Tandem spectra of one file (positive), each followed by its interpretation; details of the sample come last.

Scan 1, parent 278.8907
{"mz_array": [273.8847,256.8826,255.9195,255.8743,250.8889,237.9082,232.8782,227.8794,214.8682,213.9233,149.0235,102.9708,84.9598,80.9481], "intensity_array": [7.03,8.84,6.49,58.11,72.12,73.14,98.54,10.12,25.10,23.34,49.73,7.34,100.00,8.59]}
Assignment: Likely inorganic or metal-containing ion. Observed at 212 s.

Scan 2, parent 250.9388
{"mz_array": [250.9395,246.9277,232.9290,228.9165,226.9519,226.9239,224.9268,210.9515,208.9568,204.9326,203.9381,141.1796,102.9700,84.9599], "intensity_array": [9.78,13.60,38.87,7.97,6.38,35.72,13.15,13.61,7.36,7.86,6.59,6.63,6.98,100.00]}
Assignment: Likely inorganic or metal-containing ion. Observed at 212 s.

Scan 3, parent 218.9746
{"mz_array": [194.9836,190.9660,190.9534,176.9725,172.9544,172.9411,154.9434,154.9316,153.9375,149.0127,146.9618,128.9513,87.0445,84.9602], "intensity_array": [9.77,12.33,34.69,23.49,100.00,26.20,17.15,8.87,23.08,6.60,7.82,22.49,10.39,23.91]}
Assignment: Likely inorganic or metal-containing ion. Observed at 214 s.

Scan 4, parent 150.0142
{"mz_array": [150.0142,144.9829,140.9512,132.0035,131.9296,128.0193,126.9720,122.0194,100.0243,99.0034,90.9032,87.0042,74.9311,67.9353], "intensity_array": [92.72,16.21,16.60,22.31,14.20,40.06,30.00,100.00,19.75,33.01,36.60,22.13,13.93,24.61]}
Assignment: Losses from the precursor: H2O to 132.0035, CO to 122.0194. Observed at 215 s.

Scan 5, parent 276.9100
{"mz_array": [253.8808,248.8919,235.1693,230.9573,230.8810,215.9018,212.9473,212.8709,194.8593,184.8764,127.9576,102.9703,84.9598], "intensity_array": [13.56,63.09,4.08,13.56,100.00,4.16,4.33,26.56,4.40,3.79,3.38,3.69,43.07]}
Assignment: Likely inorganic or metal-containing ion. Observed at 215 s.

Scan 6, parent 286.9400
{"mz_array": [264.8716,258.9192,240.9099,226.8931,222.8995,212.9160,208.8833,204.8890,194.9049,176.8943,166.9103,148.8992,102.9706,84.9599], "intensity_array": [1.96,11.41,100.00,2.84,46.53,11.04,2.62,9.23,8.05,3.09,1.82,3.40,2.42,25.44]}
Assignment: Likely inorganic or metal-containing ion. Observed at 216 s.

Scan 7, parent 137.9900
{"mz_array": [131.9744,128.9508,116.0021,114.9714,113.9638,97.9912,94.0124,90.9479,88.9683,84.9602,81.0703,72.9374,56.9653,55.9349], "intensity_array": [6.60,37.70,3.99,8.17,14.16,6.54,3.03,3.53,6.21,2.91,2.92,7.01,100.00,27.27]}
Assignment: Likely inorganic or metal-containing ion. Observed at 218 s.

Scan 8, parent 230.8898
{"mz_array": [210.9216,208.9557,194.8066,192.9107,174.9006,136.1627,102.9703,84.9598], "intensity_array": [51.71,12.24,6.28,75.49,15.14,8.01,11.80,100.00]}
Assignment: Likely inorganic or metal-containing ion. Observed at 219 s.

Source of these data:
Instrument: Q Exactive
Study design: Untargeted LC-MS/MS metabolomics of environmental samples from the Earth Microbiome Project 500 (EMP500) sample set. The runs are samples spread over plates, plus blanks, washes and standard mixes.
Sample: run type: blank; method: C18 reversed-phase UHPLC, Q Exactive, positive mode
Data set: EMP 500 Metabolomics
